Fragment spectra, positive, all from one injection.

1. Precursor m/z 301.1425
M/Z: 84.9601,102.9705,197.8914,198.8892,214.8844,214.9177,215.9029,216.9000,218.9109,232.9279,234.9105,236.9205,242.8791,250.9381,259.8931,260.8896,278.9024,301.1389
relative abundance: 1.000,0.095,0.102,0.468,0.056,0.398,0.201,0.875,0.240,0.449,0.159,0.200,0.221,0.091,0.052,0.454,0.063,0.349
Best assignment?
Tentative composition C18H21O4+. May be an in-source fragment. Much of the strong signal is not assigned to this ion. RT = 1.2 min

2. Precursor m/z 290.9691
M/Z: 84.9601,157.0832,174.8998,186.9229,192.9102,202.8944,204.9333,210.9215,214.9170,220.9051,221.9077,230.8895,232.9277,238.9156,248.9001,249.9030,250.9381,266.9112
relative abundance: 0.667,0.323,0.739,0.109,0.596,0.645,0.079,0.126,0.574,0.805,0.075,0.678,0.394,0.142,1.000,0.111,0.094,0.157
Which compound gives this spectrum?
Reads as inorganic or metal-containing ion. (p = 0.80). RT = 1.2 min

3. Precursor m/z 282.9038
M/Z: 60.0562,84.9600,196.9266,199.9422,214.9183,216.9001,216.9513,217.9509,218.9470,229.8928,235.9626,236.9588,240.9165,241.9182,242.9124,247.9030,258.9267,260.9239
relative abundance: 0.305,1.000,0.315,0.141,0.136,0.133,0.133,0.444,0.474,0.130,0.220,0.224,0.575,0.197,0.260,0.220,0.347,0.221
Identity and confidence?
Reads as iron adduct ion (FeC4H4N2O7Cl+). (p = 0.88). RT = 1.2 min

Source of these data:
Organisms in the study include: Bacteria, Fungi
Acquired on: Q Exactive Plus
Sample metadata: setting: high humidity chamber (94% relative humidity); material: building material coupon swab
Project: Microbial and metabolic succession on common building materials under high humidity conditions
Keywords: metabolomics, built environment
